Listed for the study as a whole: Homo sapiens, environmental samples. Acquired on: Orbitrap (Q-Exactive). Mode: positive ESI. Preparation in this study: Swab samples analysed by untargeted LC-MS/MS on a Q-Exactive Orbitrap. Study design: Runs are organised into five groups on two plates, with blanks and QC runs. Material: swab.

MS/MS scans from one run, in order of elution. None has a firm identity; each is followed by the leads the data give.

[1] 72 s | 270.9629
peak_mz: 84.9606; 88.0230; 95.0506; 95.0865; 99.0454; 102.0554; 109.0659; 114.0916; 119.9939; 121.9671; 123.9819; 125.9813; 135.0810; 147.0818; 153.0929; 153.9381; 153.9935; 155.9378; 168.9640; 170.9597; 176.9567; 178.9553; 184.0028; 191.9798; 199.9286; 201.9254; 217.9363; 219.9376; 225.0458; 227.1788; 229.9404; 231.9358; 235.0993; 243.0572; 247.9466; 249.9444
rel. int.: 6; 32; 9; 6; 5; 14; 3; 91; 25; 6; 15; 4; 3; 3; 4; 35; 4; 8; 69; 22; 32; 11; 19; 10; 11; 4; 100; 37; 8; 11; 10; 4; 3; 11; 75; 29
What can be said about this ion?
No confident formula. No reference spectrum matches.

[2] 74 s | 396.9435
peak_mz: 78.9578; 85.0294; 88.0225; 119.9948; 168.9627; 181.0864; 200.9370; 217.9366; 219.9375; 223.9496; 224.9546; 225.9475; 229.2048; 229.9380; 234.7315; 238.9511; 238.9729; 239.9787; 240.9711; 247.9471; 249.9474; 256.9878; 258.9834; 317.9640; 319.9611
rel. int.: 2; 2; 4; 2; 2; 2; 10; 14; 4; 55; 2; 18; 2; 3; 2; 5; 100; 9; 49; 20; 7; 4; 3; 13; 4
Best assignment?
Likely inorganic or metal-containing ion. Estimated probability 0.65.

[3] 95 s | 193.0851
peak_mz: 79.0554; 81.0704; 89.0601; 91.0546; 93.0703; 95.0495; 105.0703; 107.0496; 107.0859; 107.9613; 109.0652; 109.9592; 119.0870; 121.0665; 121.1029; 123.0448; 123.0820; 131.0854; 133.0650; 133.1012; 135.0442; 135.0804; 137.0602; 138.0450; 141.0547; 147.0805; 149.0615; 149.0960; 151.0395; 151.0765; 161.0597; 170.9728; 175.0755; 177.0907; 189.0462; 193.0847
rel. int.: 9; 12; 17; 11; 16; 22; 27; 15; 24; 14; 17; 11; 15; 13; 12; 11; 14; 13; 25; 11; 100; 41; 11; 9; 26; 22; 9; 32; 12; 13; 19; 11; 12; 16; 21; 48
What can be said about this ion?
Tentative composition C11H13O3+. This ion alone may not settle the call. Estimated probability 0.78.
Fragment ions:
  81.0704 = C6H9+ (loss of C5H4O3)
  91.0546 = C7H7+ (loss of C4H6O3)
  93.0703 = C7H9+ (loss of C4H4O3)
  95.0495 = C6H7O+ (loss of C5H6O2)
  105.0703 = C8H9+ (loss of C3H4O3)
  107.0496 = C7H7O+ (loss of C4H6O2)
  107.0859 = C8H11+ (loss of C3H2O3)
  109.0652 = C7H9O+ (loss of C4H4O2)
  123.0448 = C7H7O2+ (loss of C4H6O)
  131.0854 = C10H11+ (loss of CH2O3)
  133.0650 = C9H9O+ (loss of C2H4O2)
  135.0442 = C8H7O2+ (loss of C3H6O)
  137.0602 = C8H9O2+ (loss of C3H4O)
  141.0547 = C7H9O3+ (loss of C4H4)
  147.0805 = C10H11O+ (loss of CH2O2)
  151.0395 = C8H7O3+ (loss of C3H6)
  161.0597 = C10H9O2+ (loss of CH4O)
  175.0755 = C11H11O2+ (loss of H2O)
  193.0847 = C11H13O3+ (precursor)

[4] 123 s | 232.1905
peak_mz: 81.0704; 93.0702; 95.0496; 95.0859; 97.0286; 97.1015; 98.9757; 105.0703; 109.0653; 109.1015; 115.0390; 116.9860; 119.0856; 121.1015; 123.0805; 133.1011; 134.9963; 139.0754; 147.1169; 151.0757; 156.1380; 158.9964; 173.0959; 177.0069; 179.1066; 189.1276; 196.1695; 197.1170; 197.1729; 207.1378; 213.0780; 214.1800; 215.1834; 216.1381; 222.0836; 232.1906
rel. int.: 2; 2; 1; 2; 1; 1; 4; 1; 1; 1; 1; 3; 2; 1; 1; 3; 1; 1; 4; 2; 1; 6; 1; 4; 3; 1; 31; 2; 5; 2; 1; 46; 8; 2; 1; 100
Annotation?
Ion C12H26NO3+, likely [M+H]+ of C12H25NO3; structure open. Estimated probability 0.76.
Fragment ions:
  93.0702 = C7H9+ (loss of C5H17NO3)
  95.0859 = C7H11+ (loss of C5H15NO3)
  119.0856 = C9H11+ (loss of C3H15NO3)
  147.1169 = C11H15+ (loss of CH11NO3)
  196.1695 = C12H22NO+ (loss of 2 H2O)
  214.1800 = C12H24NO2+ (loss of H2O)
  232.1906 = C12H26NO3+ (precursor)

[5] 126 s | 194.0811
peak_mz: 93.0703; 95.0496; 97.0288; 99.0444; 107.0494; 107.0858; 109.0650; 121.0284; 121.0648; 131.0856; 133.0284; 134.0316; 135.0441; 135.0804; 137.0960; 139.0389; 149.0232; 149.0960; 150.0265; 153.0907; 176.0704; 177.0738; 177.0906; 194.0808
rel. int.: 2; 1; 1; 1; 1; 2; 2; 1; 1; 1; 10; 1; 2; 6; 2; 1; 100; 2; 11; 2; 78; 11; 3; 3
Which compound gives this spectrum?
[M+H]+ of C10H11NO3; best candidate, uncertain: 2-(dimethylcarbamoyl)benzoic acid, CN(C)C(=O)c1ccccc1C(=O)O. Likely class: Benzene and substituted derivatives. Estimated probability 0.56.
Candidates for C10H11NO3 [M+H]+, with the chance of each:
  2-(dimethylcarbamoyl)benzoic acid, CN(C)C(=O)c1ccccc1C(=O)O (0.56)
  none of these (0.44)
Fragment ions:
  133.0284 = C8H5O2+ (loss of C2H7NO)
  149.0232 = C8H5O3+ (loss of C2H7N)
  176.0704 = C10H10NO2+ (loss of H2O)
  194.0808 = C10H12NO3+ (precursor)

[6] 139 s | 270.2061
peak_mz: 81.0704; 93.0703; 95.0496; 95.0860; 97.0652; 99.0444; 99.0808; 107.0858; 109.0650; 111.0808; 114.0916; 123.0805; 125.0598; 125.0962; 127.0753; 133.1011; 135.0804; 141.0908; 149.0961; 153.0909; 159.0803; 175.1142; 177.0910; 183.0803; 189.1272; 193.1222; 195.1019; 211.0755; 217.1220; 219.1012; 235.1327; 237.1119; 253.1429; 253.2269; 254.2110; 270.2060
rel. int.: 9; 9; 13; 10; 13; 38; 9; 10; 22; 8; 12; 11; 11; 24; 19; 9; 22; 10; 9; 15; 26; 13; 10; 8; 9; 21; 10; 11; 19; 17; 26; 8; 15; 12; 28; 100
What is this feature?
Tentative composition C15H28NO3+. Estimated probability 0.83.
Fragment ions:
  81.0704 = C6H9+ (loss of C9H19NO3)
  93.0703 = C7H9+ (loss of C8H19NO3)
  95.0496 = C6H7O+ (loss of C9H21NO2)
  95.0860 = C7H11+ (loss of C8H17NO3)
  97.0652 = C6H9O+ (loss of C9H19NO2)
  99.0444 = C5H7O2+ (loss of C10H21NO)
  99.0808 = C6H11O+ (loss of C9H17NO2)
  107.0858 = C8H11+ (loss of C7H17NO3)
  109.0650 = C7H9O+ (loss of C8H19NO2)
  111.0808 = C7H11O+ (loss of C8H17NO2)
  114.0916 = C6H12NO+ (loss of C9H16O2)
  125.0598 = C7H9O2+ (loss of C8H19NO)
  127.0753 = C7H11O2+ (loss of C8H17NO)
  141.0908 = C8H13O2+ (loss of C7H15NO)
  189.1272 = C13H17O+ (loss of C2H11NO2)
  193.1222 = C12H17O2+ (loss of C3H11NO)
  270.2060 = C15H28NO3+ (precursor)

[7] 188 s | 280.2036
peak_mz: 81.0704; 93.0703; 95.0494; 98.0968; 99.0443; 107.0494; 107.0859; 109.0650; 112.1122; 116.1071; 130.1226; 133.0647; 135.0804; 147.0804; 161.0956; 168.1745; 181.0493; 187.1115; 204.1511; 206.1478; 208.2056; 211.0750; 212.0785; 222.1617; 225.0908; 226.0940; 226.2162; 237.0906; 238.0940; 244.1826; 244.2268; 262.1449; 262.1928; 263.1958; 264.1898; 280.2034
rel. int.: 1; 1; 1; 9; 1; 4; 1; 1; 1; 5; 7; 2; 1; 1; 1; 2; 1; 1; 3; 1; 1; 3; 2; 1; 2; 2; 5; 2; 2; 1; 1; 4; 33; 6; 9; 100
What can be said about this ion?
Neutral losses: H2O to 262.1928. Fragments with one fitting formula: 168.1745 C11H22N+, 130.1226 C7H16NO+, 116.1071 C6H14NO+, 107.0494 C7H7O+, 98.0968 C6H12N+. Candidate ion formulas, none certain: C14H31ClNO2+ (58% of fragment height). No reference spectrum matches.

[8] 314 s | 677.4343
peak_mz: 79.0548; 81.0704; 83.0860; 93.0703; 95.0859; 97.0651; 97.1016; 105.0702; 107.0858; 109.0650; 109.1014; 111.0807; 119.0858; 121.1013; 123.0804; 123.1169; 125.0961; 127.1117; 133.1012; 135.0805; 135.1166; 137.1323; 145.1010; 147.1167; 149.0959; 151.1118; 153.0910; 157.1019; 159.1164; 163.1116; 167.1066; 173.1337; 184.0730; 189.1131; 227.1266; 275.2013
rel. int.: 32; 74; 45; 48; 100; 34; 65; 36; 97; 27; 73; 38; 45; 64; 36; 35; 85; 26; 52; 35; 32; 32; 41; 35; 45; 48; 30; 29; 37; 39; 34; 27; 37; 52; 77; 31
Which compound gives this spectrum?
Fragments with one fitting formula: 159.1164 C12H15+, 157.1019 C12H13+, 151.1118 C10H15O+, 147.1167 C11H15+, 145.1010 C11H13+, 137.1323 C10H17+, 135.1166 C10H15+, 127.1117 C8H15O+, 123.1169 C9H15+, 119.0858 C9H11+, 111.0807 C7H11O+, 109.1014 C8H13+, 109.0650 C7H9O+, 107.0858 C8H11+, 105.0702 C8H9+, 97.1016 C7H13+, 97.0651 C6H9O+, 95.0859 C7H11+, 93.0703 C7H9+, 83.0860 C6H11+, 81.0704 C6H9+, 79.0548 C6H7+. No confident formula. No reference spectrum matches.
